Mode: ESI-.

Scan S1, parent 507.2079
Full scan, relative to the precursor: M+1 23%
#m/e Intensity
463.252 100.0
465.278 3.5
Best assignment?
Best ion formula, uncertain: C22H35O13-. This ion alone may not settle the call. Much of the strong signal is not assigned to this ion. tR 38.0 min. CE 35.

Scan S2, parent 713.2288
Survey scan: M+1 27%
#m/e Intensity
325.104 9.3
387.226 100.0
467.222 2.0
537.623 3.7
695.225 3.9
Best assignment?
Ranked ion formulas (unconfirmed): C23H46N4O17PS- (73% of fragment height). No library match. tR 36.1 min. CE 35.

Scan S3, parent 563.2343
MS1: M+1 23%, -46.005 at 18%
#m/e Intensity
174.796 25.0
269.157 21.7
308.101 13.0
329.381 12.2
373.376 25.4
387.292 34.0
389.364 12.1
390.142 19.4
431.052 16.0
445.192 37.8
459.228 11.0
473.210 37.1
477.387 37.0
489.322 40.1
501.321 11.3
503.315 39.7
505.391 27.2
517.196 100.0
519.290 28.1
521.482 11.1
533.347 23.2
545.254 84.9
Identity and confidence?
Best ion formula, uncertain: C25H39O14-. This scan alone may not settle the call. Much of the strong signal is not assigned to this ion. tR 37.6 min. CE 35.

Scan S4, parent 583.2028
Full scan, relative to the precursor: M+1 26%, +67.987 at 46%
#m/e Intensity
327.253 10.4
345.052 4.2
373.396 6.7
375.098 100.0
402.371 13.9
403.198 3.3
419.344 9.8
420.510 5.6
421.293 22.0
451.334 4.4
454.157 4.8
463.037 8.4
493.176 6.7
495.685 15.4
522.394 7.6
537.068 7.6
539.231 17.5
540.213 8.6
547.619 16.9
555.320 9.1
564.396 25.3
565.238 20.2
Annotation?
Best ion formula, uncertain: C27H35O14-. This scan alone may not settle the call. Much of the strong signal is not assigned to this ion. tR 37.6 min. CE 35.

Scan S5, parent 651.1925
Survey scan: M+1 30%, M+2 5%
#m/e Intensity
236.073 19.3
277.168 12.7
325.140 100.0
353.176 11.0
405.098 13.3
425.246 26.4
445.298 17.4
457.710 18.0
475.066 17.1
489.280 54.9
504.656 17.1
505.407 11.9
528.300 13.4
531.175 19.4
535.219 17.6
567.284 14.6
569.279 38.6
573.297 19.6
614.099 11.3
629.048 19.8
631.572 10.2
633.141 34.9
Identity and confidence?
Best ion formula, uncertain: C30H35O16-. Much of the strong signal is not assigned to this ion. tR 36.4 min. CE 35.

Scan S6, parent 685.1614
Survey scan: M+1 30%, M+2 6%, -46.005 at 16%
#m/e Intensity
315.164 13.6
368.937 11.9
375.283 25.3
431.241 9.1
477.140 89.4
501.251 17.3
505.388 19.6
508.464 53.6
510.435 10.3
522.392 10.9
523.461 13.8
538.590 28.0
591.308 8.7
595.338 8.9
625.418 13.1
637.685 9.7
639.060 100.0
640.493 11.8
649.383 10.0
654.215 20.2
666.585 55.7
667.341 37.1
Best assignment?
Best ion formula, uncertain: C29H33O19-. Much of the strong signal is not assigned to this ion. tR 37.1 min. CE 35.

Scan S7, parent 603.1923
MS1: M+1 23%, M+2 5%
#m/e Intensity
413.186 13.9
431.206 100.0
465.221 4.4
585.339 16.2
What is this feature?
Ranked ion formulas (unconfirmed): C20H36N4O15P- (82% of fragment height). Top candidate: [M-H]- of C20H37N4O15P. Assuming C20H36N4O15P-: fragment formulas: 465.221 C18H33N4O10-, 413.186 C19H30N2O6P-. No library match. tR 36.9 min. CE 35.

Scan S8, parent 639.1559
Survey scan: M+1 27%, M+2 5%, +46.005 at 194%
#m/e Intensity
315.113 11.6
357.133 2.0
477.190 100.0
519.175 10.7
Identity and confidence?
Best ion formula, uncertain: C28H31O17-. This ion alone may not settle the call. Much of the strong signal is not assigned to this ion. tR 36.5 min. CE 35.

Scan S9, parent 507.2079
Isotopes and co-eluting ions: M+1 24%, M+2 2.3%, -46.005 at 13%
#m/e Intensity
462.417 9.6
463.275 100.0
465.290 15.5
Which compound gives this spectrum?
Ion formula C22H35O13-; adduct and structure open. This scan alone may not settle the call. Much of the strong signal is not assigned to this ion. tR 37.4 min. CE 35.

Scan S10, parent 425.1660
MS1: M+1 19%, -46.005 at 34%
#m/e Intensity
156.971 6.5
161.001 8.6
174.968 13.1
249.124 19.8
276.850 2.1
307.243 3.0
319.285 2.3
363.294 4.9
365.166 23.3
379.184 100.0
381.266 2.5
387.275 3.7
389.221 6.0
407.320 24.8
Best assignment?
Ion formula C17H29O12-; adduct and structure open. This scan alone may not settle the call. Much of the strong signal is not assigned to this ion. tR 36.1 min. CE 35.

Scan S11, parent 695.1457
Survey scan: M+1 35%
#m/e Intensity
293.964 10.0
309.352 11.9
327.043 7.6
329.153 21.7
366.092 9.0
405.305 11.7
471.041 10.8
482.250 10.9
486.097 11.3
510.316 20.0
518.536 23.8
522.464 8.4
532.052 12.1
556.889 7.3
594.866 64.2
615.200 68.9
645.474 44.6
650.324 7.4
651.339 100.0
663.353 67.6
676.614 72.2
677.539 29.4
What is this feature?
Ion formula C30H31O19-; adduct and structure open. This scan alone may not settle the call. Much of the strong signal is not assigned to this ion. tR 38.4 min. CE 35.

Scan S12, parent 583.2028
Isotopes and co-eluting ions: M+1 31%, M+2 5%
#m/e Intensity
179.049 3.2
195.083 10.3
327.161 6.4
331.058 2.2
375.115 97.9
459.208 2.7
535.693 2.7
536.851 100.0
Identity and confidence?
Best ion formula, uncertain: C27H35O14-. This scan alone may not settle the call. tR 38.1 min. CE 35.

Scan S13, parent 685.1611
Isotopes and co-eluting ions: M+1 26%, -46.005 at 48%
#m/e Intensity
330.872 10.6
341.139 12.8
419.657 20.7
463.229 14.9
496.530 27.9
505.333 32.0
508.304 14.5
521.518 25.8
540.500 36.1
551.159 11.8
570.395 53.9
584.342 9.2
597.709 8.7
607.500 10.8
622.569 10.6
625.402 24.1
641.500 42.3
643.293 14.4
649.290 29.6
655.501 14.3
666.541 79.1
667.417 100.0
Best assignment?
Best ion formula, uncertain: C29H33O19-. Much of the strong signal is not assigned to this ion. tR 36.5 min. CE 35.

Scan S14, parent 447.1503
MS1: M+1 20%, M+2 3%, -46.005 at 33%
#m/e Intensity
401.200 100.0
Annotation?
Best ion formula, uncertain: C19H27O12-. This scan alone may not settle the call. Much of the strong signal is not assigned to this ion. tR 37.0 min. CE 35.

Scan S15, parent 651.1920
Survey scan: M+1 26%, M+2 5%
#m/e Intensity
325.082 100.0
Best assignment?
Best ion formula, uncertain: C30H35O16-. This scan alone may not settle the call. Much of the strong signal is not assigned to this ion. tR 35.8 min. CE 35.

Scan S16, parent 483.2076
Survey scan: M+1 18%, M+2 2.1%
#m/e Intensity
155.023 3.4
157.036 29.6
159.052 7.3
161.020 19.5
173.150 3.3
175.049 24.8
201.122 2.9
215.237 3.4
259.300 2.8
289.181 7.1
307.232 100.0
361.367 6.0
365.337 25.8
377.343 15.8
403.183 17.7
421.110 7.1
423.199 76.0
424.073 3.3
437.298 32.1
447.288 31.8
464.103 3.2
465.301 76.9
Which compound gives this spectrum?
Best ion formula, uncertain: C20H35O13-. This scan alone may not settle the call. Much of the strong signal is not assigned to this ion. tR 36.3 min. CE 35.

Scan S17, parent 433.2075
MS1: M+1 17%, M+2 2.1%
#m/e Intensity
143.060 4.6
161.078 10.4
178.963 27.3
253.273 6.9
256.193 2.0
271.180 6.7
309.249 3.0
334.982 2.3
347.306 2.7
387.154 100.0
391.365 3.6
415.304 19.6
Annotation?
Best ion formula, uncertain: C20H33O10-. This scan alone may not settle the call. Much of the strong signal is not assigned to this ion. tR 37.9 min. CE 35.

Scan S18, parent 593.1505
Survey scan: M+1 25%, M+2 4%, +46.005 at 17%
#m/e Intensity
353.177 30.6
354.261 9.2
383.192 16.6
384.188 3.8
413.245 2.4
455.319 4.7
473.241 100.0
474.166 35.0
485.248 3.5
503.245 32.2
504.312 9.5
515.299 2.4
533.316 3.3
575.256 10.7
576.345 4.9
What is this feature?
Best ion formula, uncertain: C27H29O15-. This scan alone may not settle the call. Much of the strong signal is not assigned to this ion. tR 36.8 min. CE 35.

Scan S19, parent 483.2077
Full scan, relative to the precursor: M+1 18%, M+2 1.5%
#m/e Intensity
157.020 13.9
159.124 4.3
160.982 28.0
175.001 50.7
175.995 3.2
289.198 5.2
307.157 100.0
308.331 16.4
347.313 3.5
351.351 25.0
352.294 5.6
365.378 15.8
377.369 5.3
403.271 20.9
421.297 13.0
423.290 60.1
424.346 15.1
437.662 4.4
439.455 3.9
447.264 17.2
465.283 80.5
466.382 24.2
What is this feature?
Best ion formula, uncertain: C20H35O13-. This scan alone may not settle the call. Much of the strong signal is not assigned to this ion. tR 35.9 min. CE 35.

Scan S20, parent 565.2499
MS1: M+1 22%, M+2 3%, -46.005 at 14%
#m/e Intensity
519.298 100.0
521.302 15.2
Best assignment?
Best ion formula, uncertain: C25H41O14-. This scan alone may not settle the call. Much of the strong signal is not assigned to this ion. tR 37.1 min. CE 35.

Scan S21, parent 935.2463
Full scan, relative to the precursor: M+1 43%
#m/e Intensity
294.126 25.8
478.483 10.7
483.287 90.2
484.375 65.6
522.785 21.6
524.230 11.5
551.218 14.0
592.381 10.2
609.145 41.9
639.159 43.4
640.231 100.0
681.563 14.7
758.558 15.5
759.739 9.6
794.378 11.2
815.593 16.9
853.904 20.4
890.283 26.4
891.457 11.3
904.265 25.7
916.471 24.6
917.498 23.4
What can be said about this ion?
Best ion formula, uncertain: C42H47O24-. tR 36.2 min. CE 35.

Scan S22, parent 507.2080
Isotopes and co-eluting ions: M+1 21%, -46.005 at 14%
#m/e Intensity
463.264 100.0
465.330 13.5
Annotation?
Ion formula C22H35O13-; adduct and structure open. This scan alone may not settle the call. Much of the strong signal is not assigned to this ion. tR 37.5 min. CE 35.

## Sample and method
Listed for the study as a whole: Petroselinum crispum, blank sample
Instrument: LTQ-FT (Thermo Fisher Scientific)
Run details: treatment: cultivation shelf grown, 34S labeled; cultivar: Paramount; tissue: shoot; organism: Petroselinum crispum
Title: LC-MS analysis of parsley
